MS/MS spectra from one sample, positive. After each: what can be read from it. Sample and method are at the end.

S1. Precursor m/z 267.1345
57.070 5.9 C4H9+; 95.085 5.2 C7H11+; 96.045 5.7 C5H6NO+; 178.050 64.9 C9H8NO3+ loss of C4H11NO; 178.087 100.0 C10H12NO2+ loss of C3H7NO2; 179.054 10.0; 179.090 8.5; 203.144 5.4; 221.129 13.9 C12H17N2O2+ loss of CH2O2; 267.134 22.5 C13H19N2O4+ (precursor)
Annotation: The ion is C13H19N2O4+. A better scan would help confirm this. RT = 1.8 min.
Chance of each structure for C13H18N2O4 [M+H]+: CC(CC(N)=O)NC(Cc1ccc(O)cc1)C(=O)O, p=7%; 2-(4-aminobutanoylamino)-3-(4-hydroxyphenyl)propanoic acid, NCCCC(=O)NC(Cc1ccc(O)cc1)C(=O)O, p=6%; something else, p=87%

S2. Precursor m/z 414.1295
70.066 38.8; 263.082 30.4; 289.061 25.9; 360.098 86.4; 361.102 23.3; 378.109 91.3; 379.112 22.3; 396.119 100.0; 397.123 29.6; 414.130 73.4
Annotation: Neutral losses: H2O to 396.119, 2 H2O to 378.109, 3 H2O to 360.098. Tentative formulas, best first: C20H20N3O7+ (86% of fragment height). If right, neutral C20H19N3O7, [M+H]+. Under C20H20N3O7+: fragments: 396.119 C20H18N3O6+, 378.109 C20H16N3O5+, 360.098 C20H14N3O4+, 289.061 C17H9N2O3+, 263.082 C16H11N2O2+, 70.066 C4H8N+. RT = 2.0 min

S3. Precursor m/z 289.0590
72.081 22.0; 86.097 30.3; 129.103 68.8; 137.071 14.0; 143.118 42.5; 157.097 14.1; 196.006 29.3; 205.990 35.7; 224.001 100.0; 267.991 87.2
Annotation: By mass alone: 157.097 C7H13N2O2+, 137.071 C7H9N2O+, 129.103 C6H13N2O+, 86.097 C5H12N+, 72.081 C4H10N+. Often a marker: 86.097 (leucine or isoleucine immonium); isomers are possible. RT = 2.0 min

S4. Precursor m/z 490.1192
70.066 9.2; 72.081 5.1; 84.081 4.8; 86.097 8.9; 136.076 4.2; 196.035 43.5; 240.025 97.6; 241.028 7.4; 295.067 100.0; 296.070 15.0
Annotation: By mass alone: 86.097 C5H12N+, 72.081 C4H10N+, 70.066 C4H8N+. RT = 2.0 min

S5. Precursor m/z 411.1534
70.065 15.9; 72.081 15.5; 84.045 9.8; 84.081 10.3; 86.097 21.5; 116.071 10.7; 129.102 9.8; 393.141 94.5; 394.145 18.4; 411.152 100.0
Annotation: Tentative formulas, best first: C20H22F3N2O4+ (71% of fragment height); C20H24N2NaO6+ (71% of fragment height); C15H28N2O9P+ (71% of fragment height). If right, neutral C20H21F3N2O4, [M+H]+. Under C20H22F3N2O4+: fragment formulas: 393.141 C20H20F3N2O3+, 129.102 C6H13N2O+, 116.071 C5H10NO2+, 86.097 C5H12N+, 84.081 C5H10N+, 84.045 C4H6NO+, 72.081 C4H10N+, 70.065 C4H8N+. RT = 2.0 min

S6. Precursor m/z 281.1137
70.066 10.6 C4H8N+; 84.081 10.6 C5H10N+; 86.097 12.7 C5H12N+; 120.045 23.3 C7H6NO+; 192.066 100.0 C10H10NO3+ loss of C3H7NO2; 194.082 8.1 C10H12NO3+ loss of C3H5NO2; 209.032 7.6; 258.036 12.4; 264.035 9.9; 265.118 59.0
Annotation: Best ion formula, uncertain: C13H17N2O5+. RT = 2.1 min

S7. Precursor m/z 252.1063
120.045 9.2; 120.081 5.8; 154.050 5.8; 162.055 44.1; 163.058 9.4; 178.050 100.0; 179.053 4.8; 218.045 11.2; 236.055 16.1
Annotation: Best ion formula, uncertain: C12H15N2O4+. The selected precursor is its M+1 isotope peak. RT = 2.2 min

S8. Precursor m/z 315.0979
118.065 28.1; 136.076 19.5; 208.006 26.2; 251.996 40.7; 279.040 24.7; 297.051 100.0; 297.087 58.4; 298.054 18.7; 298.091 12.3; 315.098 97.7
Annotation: Best ion formula, uncertain: C16H15N2O5+. This ion alone may not settle the call. Some main peaks are unassigned, so the spectrum may be mixed. RT = 2.2 min

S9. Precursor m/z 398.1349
70.065 18.8 C4H8N+; 86.097 35.3 C5H12N+; 116.071 9.5 C5H10NO2+; 199.181 9.8; 290.092 22.3 C17H12N3O2+; 362.114 83.5 C20H16N3O4+ loss of 2 H2O; 363.118 16.1; 380.124 100.0 C20H18N3O5+ loss of H2O; 381.128 21.7; 398.135 56.8 C20H20N3O6+ (precursor)
Annotation: Best ion formula, uncertain: C20H20N3O6+. RT = 2.2 min

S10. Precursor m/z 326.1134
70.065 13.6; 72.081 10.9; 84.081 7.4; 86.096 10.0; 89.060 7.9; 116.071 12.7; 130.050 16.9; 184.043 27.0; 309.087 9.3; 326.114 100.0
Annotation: Neutral losses: NH3 to 309.087. By mass alone: 130.050 C5H8NO3+, 116.071 C5H10NO2+, 89.060 C4H9O2+, 86.096 C5H12N+, 84.081 C5H10N+, 72.081 C4H10N+, 70.065 C4H8N+. Often a marker: 89.060 (polyethylene glycol unit), 86.096 (leucine or isoleucine immonium), 84.081 (lysine or pipecolate immonium); isomers are possible. RT = 2.2 min

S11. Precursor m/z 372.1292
87.044 25.8 C4H7O2+; 120.045 100.0 C7H6NO+; 121.048 7.7; 134.060 9.0 C8H8NO+; 160.039 9.9 C9H6NO2+; 178.050 21.0 C9H8NO3+; 191.082 21.1; 236.056 10.6 C11H10NO5+; 354.119 9.6 C16H20NO8+ loss of H2O; 372.130 8.5 C16H22NO9+ (precursor)
Annotation: Ion C16H22NO9+, likely [M+H]+ of C16H21NO9; structure open. RT = 2.2 min

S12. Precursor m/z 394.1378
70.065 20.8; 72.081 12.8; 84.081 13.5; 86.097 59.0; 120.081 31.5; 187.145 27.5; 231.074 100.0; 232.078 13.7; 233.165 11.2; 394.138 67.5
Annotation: By mass alone: 120.081 C8H10N+, 86.097 C5H12N+, 84.081 C5H10N+, 72.081 C4H10N+, 70.065 C4H8N+. Often a marker: 120.081 (phenylalanine immonium), 86.097 (leucine or isoleucine immonium), 70.065 (proline immonium); isomers are possible. Tentative formulas, best first: C14H25N3O8P+ (93% of fragment height). RT = 2.2 min

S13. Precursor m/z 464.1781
70.065 7.8 C4H8N+; 86.097 7.4 C5H12N+; 120.045 4.3 C7H6NO+; 219.077 4.6 C11H11N2O3+; 241.108 5.5 C12H17O5+; 285.098 13.9 C14H16NNaO4+•; 330.157 4.8 C19H21N3NaO+; 374.146 50.5; 375.150 10.9; 464.178 100.0 C23H27N3NaO6+ (precursor)
Annotation: Best ion formula, uncertain: C23H27N3NaO6+. This ion alone may not settle the call. RT = 2.2 min

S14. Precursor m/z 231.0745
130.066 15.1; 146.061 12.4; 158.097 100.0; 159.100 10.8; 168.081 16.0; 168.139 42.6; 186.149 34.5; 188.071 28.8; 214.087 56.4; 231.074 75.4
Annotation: By mass alone: 130.066 C9H8N+. Often a marker: 130.066 (indole methylene); isomers are possible. RT = 2.3 min

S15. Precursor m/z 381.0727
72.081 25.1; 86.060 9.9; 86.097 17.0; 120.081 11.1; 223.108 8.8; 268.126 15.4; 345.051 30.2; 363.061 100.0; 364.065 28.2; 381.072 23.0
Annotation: Neutral losses: H2O to 363.061, 2 H2O to 345.051. Tentative formulas, best first: C14H18N2NaO7S+ (84% of fragment height). If right, neutral C14H18N2O7S, [M+Na]+. Under C14H18N2NaO7S+: peaks explained: 363.061 C14H16N2NaO6S+, 223.108 C11H15N2O3+, 120.081 C8H10N+, 86.097 C5H12N+, 86.060 C4H8NO+, 72.081 C4H10N+. RT = 2.4 min

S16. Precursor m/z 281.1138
70.065 7.9 C4H8N+; 72.045 14.4 C3H6NO+; 86.060 12.9 C4H8NO+; 120.081 12.7 C8H10N+; 124.087 7.1; 128.071 100.0 C6H10NO2+; 129.074 7.2; 192.066 15.5 C10H10NO3+ loss of C3H7NO2; 206.040 7.7; 262.091 6.4
Annotation: Best ion formula, uncertain: C13H17N2O5+. RT = 2.4 min

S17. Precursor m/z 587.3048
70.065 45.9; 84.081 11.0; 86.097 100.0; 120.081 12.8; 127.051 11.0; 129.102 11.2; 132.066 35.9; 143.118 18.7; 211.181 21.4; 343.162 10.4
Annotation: By mass alone: 143.118 C7H15N2O+, 132.066 C5H10NO3+, 129.102 C6H13N2O+, 127.051 C5H7N2O2+, 120.081 C8H10N+, 86.097 C5H12N+, 84.081 C5H10N+, 70.065 C4H8N+. Often a marker: 86.097 (leucine or isoleucine immonium), 70.065 (proline immonium); isomers are possible. Tentative formulas, best first: C25H43N6O10+ (97% of fragment height). RT = 2.5 min

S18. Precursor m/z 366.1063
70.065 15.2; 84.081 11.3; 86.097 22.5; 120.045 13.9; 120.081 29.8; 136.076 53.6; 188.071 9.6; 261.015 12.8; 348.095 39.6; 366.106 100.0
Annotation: Neutral losses: H2O to 348.095. By mass alone: 136.076 C8H10NO+, 120.081 C8H10N+, 86.097 C5H12N+, 84.081 C5H10N+, 70.065 C4H8N+. Often a marker: 136.076 (tyrosine immonium), 120.081 (phenylalanine immonium), 86.097 (leucine or isoleucine immonium); isomers are possible. Tentative formulas, best first: C12H21N3O8P+ (93% of fragment height); C17H17N3NaO5+ (89% of fragment height). RT = 2.5 min

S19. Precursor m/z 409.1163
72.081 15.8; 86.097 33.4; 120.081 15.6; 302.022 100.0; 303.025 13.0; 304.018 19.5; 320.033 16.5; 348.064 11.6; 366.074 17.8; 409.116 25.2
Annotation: By mass alone: 120.081 C8H10N+, 86.097 C5H12N+, 72.081 C4H10N+. Often a marker: 120.081 (phenylalanine immonium), 86.097 (leucine or isoleucine immonium); isomers are possible. RT = 2.6 min

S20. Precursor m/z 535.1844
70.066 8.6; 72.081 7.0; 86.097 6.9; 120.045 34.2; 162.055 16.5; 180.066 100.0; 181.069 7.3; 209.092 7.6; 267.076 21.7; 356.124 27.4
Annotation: By mass alone: 86.097 C5H12N+, 72.081 C4H10N+, 70.066 C4H8N+. RT = 2.6 min

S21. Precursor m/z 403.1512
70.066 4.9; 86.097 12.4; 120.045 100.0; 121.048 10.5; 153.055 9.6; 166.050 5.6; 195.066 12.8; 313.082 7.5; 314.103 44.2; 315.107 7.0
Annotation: By mass alone: 153.055 C8H9O3+, 86.097 C5H12N+. RT = 2.7 min

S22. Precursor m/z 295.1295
71.049 6.6 C4H7O+; 72.045 11.0 C3H6NO+; 100.076 13.8 C5H10NO+; 142.087 100.0 C7H12NO2+; 143.090 7.9; 208.061 4.8 C10H10NO4+ loss of C4H9NO
Annotation: Ion C14H19N2O5+, likely [M+H]+ of C14H18N2O5; structure open. RT = 2.7 min

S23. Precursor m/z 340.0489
70.066 5.7 C4H8N+; 84.081 5.2; 86.097 9.0; 116.071 11.4; 142.087 37.9; 276.033 5.9 C13H10NO4S+ loss of CH2O2 + H2O; 304.028 20.0 C14H10NO5S+ loss of 2 H2O; 322.038 100.0 C14H12NO6S+ loss of H2O; 323.042 15.2; 340.049 41.7 C14H14NO7S+ (precursor)
Annotation: Best ion formula, uncertain: C14H14NO7S+. RT = 2.7 min

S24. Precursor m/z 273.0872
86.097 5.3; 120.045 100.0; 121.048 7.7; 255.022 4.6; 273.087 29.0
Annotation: Tentative formulas, best first: C14H13N2O4+ (57% of fragment height). If right, neutral C14H12N2O4, [M+H]+. RT = 2.7 min

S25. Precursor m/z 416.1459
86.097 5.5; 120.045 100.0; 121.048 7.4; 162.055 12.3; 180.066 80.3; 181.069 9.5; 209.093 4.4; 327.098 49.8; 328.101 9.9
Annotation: Tentative formulas, best first: C20H22N3O7+ (94% of fragment height). If right, neutral C20H21N3O7, [M+H]+. Under C20H22N3O7+: fragment formulas: 327.098 C17H15N2O5+, 209.093 C10H13N2O3+, 180.066 C9H10NO3+, 162.055 C9H8NO2+, 120.045 C7H6NO+, 86.097 C5H12N+. RT = 2.8 min

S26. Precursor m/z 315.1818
70.066 16.4 C4H8N+; 86.096 14.8 C5H12N+; 200.119 34.2 C12H14N3+; 252.150 26.0 C16H18N3+ loss of CH5NO2; 270.160 55.9 C16H20N3O+ loss of CH3NO; 271.164 10.9; 297.051 40.9; 297.172 19.3 C17H21N4O+ loss of H2O; 299.102 32.9; 315.182 100.0 C17H23N4O2+ (precursor)
Annotation: Ion C17H23N4O2+, likely [M+H]+ of C17H22N4O2; structure open. RT = 2.9 min

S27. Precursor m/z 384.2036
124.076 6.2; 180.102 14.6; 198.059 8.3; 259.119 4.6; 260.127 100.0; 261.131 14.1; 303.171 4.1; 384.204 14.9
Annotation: By mass alone: 124.076 C7H10NO+. RT = 3.0 min

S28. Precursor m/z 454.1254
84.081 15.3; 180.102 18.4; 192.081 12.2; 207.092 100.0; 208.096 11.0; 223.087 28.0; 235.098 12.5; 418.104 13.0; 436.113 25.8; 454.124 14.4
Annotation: Neutral losses: 2 H2O to 418.104. By mass alone: 84.081 C5H10N+. Often a marker: 84.081 (lysine or pipecolate immonium); isomers are possible. RT = 3.0 min

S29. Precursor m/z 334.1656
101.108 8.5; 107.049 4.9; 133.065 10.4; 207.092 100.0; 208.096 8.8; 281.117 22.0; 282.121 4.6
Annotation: The ion is C18H24NO5+. A better scan would help confirm this. Some main peaks are unassigned, so the spectrum may be mixed. RT = 3.1 min

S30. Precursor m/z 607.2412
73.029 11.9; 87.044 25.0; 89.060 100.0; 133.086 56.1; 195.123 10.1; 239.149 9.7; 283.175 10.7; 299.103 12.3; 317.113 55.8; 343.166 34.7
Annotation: By mass alone: 133.086 C6H13O3+, 89.060 C4H9O2+, 87.044 C4H7O2+, 73.029 C3H5O2+. Often a marker: 133.086 (polyethylene glycol unit), 89.060 (polyethylene glycol unit); isomers are possible. RT = 3.1 min

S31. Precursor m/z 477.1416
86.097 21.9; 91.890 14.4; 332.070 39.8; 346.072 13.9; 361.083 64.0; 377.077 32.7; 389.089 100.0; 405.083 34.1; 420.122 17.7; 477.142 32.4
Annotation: By mass alone: 86.097 C5H12N+. Often a marker: 86.097 (leucine or isoleucine immonium); isomers are possible. RT = 3.2 min

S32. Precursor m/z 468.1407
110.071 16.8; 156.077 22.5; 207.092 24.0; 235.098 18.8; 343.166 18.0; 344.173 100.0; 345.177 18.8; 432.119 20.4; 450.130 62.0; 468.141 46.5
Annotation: Neutral losses: H2O to 450.130, 2 H2O to 432.119. By mass alone: 156.077 C6H10N3O2+, 110.071 C5H8N3+. Often a marker: 110.071 (histidine immonium); isomers are possible. RT = 3.2 min

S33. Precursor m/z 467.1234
153.070 5.3 C12H9+; 178.078 5.9; 180.081 19.3 C13H10N+; 190.066 16.1 C14H8N+; 206.084 8.2; 207.092 100.0 C14H11N2+; 208.096 11.6; 235.098 48.7 C14H11N4+; 236.102 7.3
Annotation: Best ion formula, uncertain: C22H20ClN6O4+. RT = 3.4 min.
Chance of each structure for C22H19ClN6O4 [M+H]+: O=Cc1c(Cl)nc(C(O)CCC(=O)O)n1Cc1ccc(-c2ccccc2-c2nn[nH]n2)cc1 (in silico), p=10%; something else, p=90%

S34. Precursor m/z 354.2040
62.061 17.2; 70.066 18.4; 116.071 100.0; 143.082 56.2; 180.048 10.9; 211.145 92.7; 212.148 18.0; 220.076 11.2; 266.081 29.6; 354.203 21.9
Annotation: By mass alone: 143.082 C6H11N2O2+, 116.071 C5H10NO2+, 70.066 C4H8N+, 62.061 C2H8NO+. Often a marker: 70.066 (proline immonium); isomers are possible. RT = 3.5 min

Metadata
Organism or sample type: Homo sapiens
Mass spectrometer: Q Exactive
Preparation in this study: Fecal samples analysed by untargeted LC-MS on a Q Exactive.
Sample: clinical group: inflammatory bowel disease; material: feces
Study: IBD Stool Samples Metabolomics
